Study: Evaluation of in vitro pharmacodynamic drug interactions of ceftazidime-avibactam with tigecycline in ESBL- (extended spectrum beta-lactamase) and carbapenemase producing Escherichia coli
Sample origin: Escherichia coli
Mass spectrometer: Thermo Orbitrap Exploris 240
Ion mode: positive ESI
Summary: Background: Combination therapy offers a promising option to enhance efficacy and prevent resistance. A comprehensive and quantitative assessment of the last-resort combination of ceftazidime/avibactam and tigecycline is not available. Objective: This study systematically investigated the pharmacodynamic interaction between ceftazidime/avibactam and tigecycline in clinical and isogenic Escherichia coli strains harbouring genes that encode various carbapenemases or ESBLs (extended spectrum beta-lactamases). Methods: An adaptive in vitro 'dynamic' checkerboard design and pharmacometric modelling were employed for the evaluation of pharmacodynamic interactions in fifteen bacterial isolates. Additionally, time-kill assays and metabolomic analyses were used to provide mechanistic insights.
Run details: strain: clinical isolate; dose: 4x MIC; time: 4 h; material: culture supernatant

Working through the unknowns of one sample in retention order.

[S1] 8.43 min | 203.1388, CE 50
112.112 <100>(C7H14N+ loss of C2H5NO3)  84.081 <59>(C5H10N+ loss of C4H9NO3)  86.097 <34>(C5H12N+ loss of C4H7NO3)
129.139 <27>(C7H17N2+ loss of C2H2O3)  58.065 <22>(C3H8N+ loss of C6H11NO3)  69.018 <12>
78.049 <11>
Ion C9H19N2O3+, likely [M+H]+ of C9H18N2O3; structure open. The spectrum may be mixed.

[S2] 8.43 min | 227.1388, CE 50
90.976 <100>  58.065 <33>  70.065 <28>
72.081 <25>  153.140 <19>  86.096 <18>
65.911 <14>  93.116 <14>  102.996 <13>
The ion is C11H19N2O3+. A better scan would help confirm this. Much of the strong signal is not assigned to this ion. The spectrum may be mixed.

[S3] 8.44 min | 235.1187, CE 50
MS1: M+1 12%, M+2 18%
110.071 <100>(C5H8N3+ histidine immonium)  235.119 <72>(precursor)  70.065 <37>(C4H8N+ pyrrolinium (proline/pyrrolidine immonium))
162.103 <22>(C9H12N3+ loss of C2H3NO2)
Likely Cyclo(his-pro), O=C1C(Cc2cnc[nH]2)N=C(O)C2CCCN12 (C11H14N4O2, [M+H]+).
Candidates for C11H14N4O2 [M+H]+, with the chance of each: Cyclo(his-pro), O=C1C(Cc2cnc[nH]2)N=C(O)C2CCCN12 (0.84); something else (0.16)
